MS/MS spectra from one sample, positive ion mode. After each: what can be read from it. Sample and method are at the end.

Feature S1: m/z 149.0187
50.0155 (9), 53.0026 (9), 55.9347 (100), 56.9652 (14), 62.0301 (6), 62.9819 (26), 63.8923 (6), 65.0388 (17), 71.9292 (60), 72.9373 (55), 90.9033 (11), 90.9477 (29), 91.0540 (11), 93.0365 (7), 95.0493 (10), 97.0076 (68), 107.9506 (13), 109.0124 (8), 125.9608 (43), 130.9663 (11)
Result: Reads as inorganic or metal-containing ion. (p = 0.80). tR 2.0 min.

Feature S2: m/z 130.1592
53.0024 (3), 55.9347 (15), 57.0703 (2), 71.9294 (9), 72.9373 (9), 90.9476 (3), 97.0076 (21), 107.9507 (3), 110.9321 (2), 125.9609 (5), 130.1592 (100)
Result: Best ion formula, uncertain: C8H20N+. The call may need more than this one scan. tR 2.1 min.

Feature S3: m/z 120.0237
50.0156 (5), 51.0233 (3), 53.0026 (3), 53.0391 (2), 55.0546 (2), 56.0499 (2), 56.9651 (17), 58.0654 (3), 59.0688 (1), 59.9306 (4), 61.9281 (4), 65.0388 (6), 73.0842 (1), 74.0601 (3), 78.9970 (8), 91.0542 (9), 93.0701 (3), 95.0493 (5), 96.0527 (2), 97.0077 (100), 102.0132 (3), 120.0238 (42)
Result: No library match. No formula scored well. tR 2.1 min.

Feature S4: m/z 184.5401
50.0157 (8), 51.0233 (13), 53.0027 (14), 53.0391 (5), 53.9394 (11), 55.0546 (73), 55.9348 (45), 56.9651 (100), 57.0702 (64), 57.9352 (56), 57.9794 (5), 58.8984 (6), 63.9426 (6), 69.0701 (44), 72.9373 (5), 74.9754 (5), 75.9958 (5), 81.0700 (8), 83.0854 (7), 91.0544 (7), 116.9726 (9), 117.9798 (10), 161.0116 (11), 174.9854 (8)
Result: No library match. No formula scored well. tR 2.1 min.

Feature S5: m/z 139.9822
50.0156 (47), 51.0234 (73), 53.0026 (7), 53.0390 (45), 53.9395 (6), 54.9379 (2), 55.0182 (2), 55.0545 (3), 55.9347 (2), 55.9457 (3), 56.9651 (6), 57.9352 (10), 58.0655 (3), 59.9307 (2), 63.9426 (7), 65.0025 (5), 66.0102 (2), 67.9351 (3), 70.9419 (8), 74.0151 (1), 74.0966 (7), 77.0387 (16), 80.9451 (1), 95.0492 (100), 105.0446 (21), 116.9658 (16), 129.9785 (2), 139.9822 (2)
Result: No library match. No formula scored well. tR 2.1 min.

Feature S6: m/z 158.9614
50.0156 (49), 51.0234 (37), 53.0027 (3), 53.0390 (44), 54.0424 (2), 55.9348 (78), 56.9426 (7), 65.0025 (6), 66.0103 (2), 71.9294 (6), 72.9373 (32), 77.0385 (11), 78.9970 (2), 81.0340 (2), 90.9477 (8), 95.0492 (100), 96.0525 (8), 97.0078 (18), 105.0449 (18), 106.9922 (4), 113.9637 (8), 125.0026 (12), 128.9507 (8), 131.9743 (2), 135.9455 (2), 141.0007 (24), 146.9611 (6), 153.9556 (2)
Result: Likely iron adduct ion: FeC3H5NO3+. (p = 0.97). tR 2.1 min.

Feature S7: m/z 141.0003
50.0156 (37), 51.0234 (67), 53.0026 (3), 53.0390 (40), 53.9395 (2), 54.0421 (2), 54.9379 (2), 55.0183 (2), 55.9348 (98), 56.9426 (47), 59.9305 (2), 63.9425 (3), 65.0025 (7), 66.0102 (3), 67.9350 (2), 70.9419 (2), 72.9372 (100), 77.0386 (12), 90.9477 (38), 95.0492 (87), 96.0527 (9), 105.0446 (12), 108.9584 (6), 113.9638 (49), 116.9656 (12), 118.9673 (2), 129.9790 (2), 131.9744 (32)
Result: Ion formula C6H5O2S+; adduct and structure open. Much of the strong signal is not assigned to this ion. tR 2.1 min.

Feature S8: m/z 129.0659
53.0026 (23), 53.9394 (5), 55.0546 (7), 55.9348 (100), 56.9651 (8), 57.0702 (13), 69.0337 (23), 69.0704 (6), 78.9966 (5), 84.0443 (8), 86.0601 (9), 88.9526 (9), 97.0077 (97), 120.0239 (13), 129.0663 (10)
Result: Ion formula C5H9N2O2+; adduct and structure open. Much of the strong signal is not assigned to this ion. tR 2.1 min.

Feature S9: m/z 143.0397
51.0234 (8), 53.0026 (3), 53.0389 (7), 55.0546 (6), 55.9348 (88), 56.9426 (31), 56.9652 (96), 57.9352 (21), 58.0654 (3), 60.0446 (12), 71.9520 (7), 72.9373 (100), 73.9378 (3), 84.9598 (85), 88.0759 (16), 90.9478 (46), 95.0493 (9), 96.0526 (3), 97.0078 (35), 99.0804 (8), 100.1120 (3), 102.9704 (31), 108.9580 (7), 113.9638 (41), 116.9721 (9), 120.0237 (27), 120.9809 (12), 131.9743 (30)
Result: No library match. No formula scored well. Fragments with one fitting formula: 95.0493 C6H7O+. tR 2.1 min.

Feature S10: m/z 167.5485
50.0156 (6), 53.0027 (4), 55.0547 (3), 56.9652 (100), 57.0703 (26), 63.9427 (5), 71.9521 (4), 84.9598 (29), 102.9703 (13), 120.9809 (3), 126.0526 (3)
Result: Reads as inorganic or metal-containing ion. (p = 0.80). tR 2.1 min.

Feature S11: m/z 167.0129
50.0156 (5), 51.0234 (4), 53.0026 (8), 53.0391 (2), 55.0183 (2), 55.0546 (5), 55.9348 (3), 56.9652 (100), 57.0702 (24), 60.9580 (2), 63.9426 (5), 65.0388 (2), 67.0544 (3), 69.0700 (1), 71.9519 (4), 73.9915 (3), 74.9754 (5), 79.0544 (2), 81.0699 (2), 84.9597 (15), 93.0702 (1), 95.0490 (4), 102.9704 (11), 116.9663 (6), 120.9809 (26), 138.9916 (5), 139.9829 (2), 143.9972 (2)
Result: Reads as inorganic or metal-containing ion. (p = 0.80). tR 2.1 min.

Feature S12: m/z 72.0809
53.0026 (3), 53.0388 (2), 53.9977 (2), 55.0546 (65, C4H7+ (NH3 lost)), 55.9348 (3), 57.0576 (4), 58.9611 (4), 60.9579 (16), 72.0809 (100, precursor)
Result: Ion formula C4H10N+; adduct and structure open. (p = 1.00). tR 2.1 min.

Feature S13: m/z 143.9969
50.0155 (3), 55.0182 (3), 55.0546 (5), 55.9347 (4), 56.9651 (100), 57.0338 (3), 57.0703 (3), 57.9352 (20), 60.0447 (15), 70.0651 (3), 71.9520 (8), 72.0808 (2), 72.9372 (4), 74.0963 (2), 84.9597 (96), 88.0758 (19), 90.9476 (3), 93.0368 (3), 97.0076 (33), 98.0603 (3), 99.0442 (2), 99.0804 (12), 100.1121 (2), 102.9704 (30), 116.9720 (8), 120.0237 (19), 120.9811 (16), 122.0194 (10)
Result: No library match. No formula scored well. tR 2.1 min.

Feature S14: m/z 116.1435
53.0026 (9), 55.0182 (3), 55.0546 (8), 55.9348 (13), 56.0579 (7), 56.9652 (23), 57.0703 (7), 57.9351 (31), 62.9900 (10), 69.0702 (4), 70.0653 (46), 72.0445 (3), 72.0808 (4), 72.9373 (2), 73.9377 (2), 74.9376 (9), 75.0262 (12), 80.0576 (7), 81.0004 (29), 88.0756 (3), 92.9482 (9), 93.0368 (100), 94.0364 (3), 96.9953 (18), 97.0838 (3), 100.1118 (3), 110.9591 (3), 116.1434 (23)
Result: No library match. No formula scored well. Fragments with one fitting formula: 57.0703 C4H9+. tR 2.2 min.

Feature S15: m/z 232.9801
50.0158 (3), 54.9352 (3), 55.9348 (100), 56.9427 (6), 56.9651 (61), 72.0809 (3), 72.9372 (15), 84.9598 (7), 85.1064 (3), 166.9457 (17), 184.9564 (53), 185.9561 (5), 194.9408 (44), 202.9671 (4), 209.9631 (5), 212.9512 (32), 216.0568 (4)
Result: Reads as inorganic or metal-containing ion. (p = 0.80). tR 2.2 min.

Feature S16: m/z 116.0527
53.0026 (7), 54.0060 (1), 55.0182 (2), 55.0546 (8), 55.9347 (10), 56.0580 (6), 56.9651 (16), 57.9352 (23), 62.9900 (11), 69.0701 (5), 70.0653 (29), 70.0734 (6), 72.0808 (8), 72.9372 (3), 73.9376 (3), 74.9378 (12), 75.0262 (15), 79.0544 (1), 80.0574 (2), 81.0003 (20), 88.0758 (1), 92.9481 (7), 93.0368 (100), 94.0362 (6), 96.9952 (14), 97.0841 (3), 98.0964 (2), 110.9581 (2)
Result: Likely aluminium adduct ion: AlC3H9N2O+. A better scan would help confirm this. (p = 0.73). tR 2.2 min.

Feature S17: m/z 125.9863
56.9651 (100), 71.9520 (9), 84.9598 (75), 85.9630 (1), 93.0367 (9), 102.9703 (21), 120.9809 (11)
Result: Reads as inorganic or metal-containing ion. (p = 0.80). tR 2.2 min.

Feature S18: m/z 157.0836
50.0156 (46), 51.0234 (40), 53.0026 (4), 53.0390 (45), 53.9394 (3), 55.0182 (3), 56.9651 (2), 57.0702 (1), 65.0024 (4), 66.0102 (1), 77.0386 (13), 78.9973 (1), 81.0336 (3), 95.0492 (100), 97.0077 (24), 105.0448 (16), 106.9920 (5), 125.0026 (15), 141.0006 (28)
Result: Best ion formula, uncertain: C6H14NaO3+. The call may need more than this one scan. tR 2.2 min.

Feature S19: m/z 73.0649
54.7085 (4), 55.0546 (100, C4H7+ (H2O lost)), 55.5795 (3), 55.9349 (4), 56.0500 (5), 60.9580 (8), 68.6763 (4), 68.9831 (4), 73.0649 (8, precursor)
Result: Ion C4H9O+, likely [M+H]+ of C4H8O; structure open. Likely class: Organooxygen compounds. (p = 0.97). tR 2.2 min.
Chance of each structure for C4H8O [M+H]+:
  2-methylpropanal, CC(C)C=O 0.17
  3-Buten-1-ol, C=CCCO 0.07
  Cyclobutanol, OC1CCC1 0.06
  Butanone, CCC(C)=O 0.06
  something else 0.64

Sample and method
Source: Homo sapiens
Mass spectrometer: Q Exactive
Study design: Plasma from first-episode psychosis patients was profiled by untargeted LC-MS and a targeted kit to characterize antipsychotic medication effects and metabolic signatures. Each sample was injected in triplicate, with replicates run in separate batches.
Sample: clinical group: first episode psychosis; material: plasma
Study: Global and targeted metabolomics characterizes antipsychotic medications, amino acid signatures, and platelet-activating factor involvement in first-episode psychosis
